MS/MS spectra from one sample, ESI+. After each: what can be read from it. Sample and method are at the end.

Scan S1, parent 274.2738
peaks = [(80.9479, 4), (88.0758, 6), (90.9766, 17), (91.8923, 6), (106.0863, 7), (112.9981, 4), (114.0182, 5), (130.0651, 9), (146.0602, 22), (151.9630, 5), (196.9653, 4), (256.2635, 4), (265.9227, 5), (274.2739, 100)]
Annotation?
Composition C16H36NO2+; not identified further. RT 316 s.

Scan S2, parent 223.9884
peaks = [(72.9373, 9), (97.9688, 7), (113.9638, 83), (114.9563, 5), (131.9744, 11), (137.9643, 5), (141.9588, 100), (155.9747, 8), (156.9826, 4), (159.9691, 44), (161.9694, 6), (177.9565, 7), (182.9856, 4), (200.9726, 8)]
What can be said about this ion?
Reads as inorganic or metal-containing ion. (p = 0.80). RT 317 s.

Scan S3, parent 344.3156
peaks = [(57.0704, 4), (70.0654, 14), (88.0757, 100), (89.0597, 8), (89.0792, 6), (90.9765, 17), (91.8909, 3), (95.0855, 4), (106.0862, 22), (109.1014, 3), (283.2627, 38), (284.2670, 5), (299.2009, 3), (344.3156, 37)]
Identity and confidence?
[M+H]+ of C20H41NO3; a weak lead is N,N-bis(2-hydroxyethyl)hexadecanamide, CCCCCCCCCCCCCCCC(=O)N(CCO)CCO or something close to it. Class: Fatty Acyls. (p = 0.63). RT 318 s.
Possible structures for C20H41NO3 [M+H]+ (probability): 63% N,N-bis(2-hydroxyethyl)hexadecanamide, CCCCCCCCCCCCCCCC(=O)N(CCO)CCO | 4% 2-(2-hydroxyethylamino)ethyl hexadecanoate, CCCCCCCCCCCCCCCC(=O)OCCNCCO (in silico) | 33% none of these
Annotated peaks: 344.3156 C20H42NO3+ precursor | 283.2627 C18H35O2+ loss of C2H7NO | 106.0862 C4H12NO2+ | 88.0757 C4H10NO+ | 70.0654 C4H8N+

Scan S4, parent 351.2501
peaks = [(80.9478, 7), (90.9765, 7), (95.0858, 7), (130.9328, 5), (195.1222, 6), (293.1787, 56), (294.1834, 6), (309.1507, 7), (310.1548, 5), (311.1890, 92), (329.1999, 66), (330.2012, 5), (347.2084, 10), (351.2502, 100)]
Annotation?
Composition C19H36NaO4+; not identified further. This ion alone may not settle the call. Some main peaks are unassigned, so the spectrum may be mixed. RT 320 s.

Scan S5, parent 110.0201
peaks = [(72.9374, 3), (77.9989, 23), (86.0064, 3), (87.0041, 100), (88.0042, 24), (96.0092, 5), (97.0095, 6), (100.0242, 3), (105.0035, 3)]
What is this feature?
Probably not a sample metabolite as such: magnesium adduct ion, MgC2H4N3O+. (p = 0.91). RT 322 s.

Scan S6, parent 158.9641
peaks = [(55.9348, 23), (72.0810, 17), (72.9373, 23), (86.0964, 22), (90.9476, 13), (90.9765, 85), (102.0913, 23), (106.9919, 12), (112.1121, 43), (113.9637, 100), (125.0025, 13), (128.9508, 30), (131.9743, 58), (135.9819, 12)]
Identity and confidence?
Reads as inorganic or metal-containing ion. (p = 0.80). RT 322 s.

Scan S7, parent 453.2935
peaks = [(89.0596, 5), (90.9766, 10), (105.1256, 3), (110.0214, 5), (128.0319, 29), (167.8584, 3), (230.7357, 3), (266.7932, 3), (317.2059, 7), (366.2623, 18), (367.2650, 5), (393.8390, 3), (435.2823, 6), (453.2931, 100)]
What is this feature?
Best ion formula, uncertain: C22H42N2NaO6+. (p = 0.83). RT 323 s.
Annotated peaks: 453.2931 C22H42N2NaO6+ precursor | 435.2823 C22H40N2NaO5+ loss of H2O | 366.2623 C19H37NNaO4+ loss of C3H5NO2 | 317.2059 C13H30N2NaO5+ | 128.0319 C3H7NNaO3+ | 110.0214 C3H5NNaO2+

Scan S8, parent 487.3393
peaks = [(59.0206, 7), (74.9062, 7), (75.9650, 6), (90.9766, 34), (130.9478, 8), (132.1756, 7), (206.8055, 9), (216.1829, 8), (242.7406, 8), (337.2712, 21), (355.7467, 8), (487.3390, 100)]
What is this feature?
Best ion formula, uncertain: C28H48NaO5+. This ion alone may not settle the call. RT 324 s.

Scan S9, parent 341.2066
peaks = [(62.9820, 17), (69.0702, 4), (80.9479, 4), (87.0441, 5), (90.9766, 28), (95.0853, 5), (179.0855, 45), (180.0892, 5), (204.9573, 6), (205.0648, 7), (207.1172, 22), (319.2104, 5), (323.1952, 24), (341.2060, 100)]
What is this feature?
Best ion formula, uncertain: C17H29N2O5+. This spectrum alone may not be enough to confirm it. RT 326 s.

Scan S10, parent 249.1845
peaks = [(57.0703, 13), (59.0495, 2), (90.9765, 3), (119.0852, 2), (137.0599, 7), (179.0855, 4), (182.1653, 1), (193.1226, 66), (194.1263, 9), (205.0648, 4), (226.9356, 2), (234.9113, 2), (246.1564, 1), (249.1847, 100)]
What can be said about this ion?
Likely 3',5'-Bis(tert-butyl)-4'-hydroxyacetophenone, CC(=O)c1cc(C(C)(C)C)c(O)c(C(C)(C)C)c1 (C16H24O2, [M+H]+). (p = 0.74). RT 327 s.
Possible structures for C16H24O2 [M+H]+ (probability): 74% 3',5'-Bis(tert-butyl)-4'-hydroxyacetophenone, CC(=O)c1cc(C(C)(C)C)c(O)c(C(C)(C)C)c1 | 3% 1-(3,5-ditert-butyl-2-hydroxyphenyl)ethanone, CC(=O)c1cc(C(C)(C)C)cc(C(C)(C)C)c1O | 3% 7-tert-butyl-2,2,8-trimethyl-3,4-dihydrochromen-6-ol, Cc1c2c(cc(O)c1C(C)(C)C)CCC(C)(C)O2 | 20% none of these
Annotated peaks: 249.1847 C16H25O2+ precursor | 193.1226 C12H17O2+ loss of C4H8 | 137.0599 C8H9O2+ | 57.0703 C4H9+

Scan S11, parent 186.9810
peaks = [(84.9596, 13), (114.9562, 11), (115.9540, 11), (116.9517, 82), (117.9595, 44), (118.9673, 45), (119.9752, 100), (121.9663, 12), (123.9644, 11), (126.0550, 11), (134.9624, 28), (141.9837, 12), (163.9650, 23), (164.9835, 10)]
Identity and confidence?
Reads as inorganic or metal-containing ion. (p = 0.80). RT 327 s.

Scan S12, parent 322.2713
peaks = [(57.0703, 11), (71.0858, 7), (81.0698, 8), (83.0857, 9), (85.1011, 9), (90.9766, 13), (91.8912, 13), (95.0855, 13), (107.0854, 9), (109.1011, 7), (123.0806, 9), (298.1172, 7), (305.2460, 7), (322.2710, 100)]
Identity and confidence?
Composition C18H37NNaO2+; not identified further. Class: Fatty Acyls. This ion alone may not settle the call. (p = 0.95). RT 327 s.
Annotated peaks: 322.2710 C18H37NNaO2+ precursor | 305.2460 C18H34NaO2+ loss of NH3 | 123.0806 C8H11O+ | 109.1011 C8H13+ | 107.0854 C8H11+ | 95.0855 C7H11+ | 85.1011 C6H13+ | 83.0857 C6H11+ | 81.0698 C6H9+ | 71.0858 C5H11+ | 57.0703 C4H9+

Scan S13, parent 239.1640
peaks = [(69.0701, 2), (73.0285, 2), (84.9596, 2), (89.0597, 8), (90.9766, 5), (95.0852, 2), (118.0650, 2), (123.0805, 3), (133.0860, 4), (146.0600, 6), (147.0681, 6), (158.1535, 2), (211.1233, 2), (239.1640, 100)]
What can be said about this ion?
Composition C14H23O3+; not identified further. This scan alone may not settle the call. RT 328 s.

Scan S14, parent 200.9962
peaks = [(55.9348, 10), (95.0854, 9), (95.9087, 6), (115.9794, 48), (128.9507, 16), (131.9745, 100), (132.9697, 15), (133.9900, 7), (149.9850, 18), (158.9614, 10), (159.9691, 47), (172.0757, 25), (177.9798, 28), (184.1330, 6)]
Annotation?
Reads as inorganic or metal-containing ion. (p = 0.80). RT 329 s.

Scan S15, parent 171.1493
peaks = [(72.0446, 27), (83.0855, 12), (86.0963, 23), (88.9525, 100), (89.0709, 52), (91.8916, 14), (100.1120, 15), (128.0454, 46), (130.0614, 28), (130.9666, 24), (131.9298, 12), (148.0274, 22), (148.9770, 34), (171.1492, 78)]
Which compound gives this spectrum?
Best ion formula, uncertain: C9H19N2O+. Some main peaks are unassigned, so the spectrum may be mixed. RT 330 s.

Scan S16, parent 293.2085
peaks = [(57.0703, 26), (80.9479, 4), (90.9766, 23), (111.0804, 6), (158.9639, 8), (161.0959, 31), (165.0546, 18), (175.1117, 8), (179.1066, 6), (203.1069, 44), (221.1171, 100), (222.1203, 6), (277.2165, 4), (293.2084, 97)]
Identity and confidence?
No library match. No confident formula. Small ions: 111.0804 C7H11O+, 57.0703 C4H9+. RT 330 s.

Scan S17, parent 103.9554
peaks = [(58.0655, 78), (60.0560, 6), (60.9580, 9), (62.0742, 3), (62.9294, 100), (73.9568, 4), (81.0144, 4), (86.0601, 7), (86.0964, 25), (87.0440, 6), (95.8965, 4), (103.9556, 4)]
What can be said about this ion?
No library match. No confident formula. RT 331 s.

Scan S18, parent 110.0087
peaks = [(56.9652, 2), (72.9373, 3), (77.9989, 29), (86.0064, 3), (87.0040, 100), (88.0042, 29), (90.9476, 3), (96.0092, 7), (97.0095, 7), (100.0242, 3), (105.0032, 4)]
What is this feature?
Probably not a sample metabolite as such: magnesium adduct ion, MgC3H4NO2+. (p = 0.94). RT 331 s.

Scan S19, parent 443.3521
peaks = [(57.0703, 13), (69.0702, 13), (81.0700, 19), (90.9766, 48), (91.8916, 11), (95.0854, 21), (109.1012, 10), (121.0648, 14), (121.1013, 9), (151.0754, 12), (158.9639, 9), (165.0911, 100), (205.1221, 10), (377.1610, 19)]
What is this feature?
Ion C29H47O3+, likely [M+H]+ of C29H46O3; structure open. (p = 0.77). RT 332 s.
Possible structures for C29H46O3 [M+H]+ (probability): 17% CC(C)=CCCC(C)=CCCC(C)=CCCC(C)(O)CCc1c(C)c(O)c(C)c(C)c1O | 5% CC(C)=CCCC(C)=CCCC(C)=CCCC(C)(O)CCc1c(C)c(C)c(O)c(O)c1C | 78% none of these
Annotated peaks: 205.1221 C13H17O2+ | 165.0911 C10H13O2+ | 151.0754 C9H11O2+ | 121.1013 C9H13+ | 121.0648 C8H9O+ | 109.1012 C8H13+ | 95.0854 C7H11+ | 81.0700 C6H9+ | 69.0702 C5H9+ | 57.0703 C4H9+

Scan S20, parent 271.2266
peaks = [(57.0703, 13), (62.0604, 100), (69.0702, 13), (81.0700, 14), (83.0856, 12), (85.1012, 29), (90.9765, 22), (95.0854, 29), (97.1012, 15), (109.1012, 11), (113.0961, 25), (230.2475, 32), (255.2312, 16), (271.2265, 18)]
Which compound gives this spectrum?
Ion C16H31O3+, likely [M+H]+ of C16H30O3; structure open. RT 332 s.

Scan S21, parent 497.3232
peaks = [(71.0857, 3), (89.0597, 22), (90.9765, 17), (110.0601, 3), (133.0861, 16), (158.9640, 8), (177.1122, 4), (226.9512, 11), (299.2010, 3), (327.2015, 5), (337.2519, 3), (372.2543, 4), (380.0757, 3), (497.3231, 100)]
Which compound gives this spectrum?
Best ion formula, uncertain: C29H46NaO5+. This ion alone may not settle the call. RT 335 s.

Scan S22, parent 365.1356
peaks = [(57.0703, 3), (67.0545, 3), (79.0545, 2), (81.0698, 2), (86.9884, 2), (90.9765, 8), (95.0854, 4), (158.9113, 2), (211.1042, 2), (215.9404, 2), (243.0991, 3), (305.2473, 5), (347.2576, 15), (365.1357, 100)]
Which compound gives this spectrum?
Best ion formula, uncertain: C20H22NaO5+. This scan alone may not settle the call. RT 336 s.

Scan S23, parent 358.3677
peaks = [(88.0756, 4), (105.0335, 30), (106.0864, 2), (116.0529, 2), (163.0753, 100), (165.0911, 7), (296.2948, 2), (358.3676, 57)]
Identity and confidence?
Composition C22H48NO2+; not identified further. RT 337 s.

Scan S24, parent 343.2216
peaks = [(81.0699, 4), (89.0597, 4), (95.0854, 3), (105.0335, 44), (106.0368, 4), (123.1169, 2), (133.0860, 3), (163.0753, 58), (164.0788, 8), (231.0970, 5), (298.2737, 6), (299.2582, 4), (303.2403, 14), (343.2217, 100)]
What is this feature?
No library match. Candidate ion formulas, none certain: C17H31N2O5+ (score 0.09, explains 77%). Small ions: 89.0597 C4H9O2+, 81.0699 C6H9+. RT 337 s.

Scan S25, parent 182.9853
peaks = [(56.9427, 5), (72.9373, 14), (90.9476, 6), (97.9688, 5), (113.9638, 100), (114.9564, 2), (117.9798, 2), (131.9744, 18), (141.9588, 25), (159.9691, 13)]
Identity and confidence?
Reads as inorganic or metal-containing ion. (p = 0.80). RT 338 s.

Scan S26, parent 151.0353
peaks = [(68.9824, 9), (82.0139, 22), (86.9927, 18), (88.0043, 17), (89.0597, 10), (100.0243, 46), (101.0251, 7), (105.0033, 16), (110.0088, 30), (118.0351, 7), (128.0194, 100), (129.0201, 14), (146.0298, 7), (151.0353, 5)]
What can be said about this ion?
Probably not a sample metabolite as such: magnesium adduct ion, MgC5H7N2O2+. (p = 0.79). RT 339 s.

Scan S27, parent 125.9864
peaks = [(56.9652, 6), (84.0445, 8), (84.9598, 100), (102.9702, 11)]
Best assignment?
Probably not a sample metabolite as such: calcium adduct ion, CaC3H4NO2+. (p = 0.65). RT 340 s.

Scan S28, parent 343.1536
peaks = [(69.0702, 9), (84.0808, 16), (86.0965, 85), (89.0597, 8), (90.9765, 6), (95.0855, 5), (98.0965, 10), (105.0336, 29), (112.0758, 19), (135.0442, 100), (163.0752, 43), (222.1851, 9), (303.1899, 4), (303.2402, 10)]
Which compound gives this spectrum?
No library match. No confident formula. Small ions: 112.0758 C6H10NO+, 98.0965 C6H12N+, 89.0597 C4H9O2+, 86.0965 C5H12N+, 84.0808 C5H10N+, 69.0702 C5H9+. Commonly read as 86.0965 (leucine or isoleucine immonium), 84.0808 (lysine or pipecolate immonium), though other structures fit. RT 341 s.

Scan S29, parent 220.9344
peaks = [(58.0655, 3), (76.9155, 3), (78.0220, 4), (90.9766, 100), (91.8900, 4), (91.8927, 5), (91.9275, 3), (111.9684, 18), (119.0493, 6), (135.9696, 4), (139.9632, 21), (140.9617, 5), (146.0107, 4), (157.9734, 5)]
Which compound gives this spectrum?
Reads as inorganic or metal-containing ion. (p = 0.80). RT 342 s.

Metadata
Source: Homo sapiens
MS platform: Q Exactive
Preparation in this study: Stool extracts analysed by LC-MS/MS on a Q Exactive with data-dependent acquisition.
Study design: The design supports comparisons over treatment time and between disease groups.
Clinical group: inflammatory bowel disease
Time: week 6
Material: feces
Data set: Untargeted Metabolomics Samples UCSD
MassIVE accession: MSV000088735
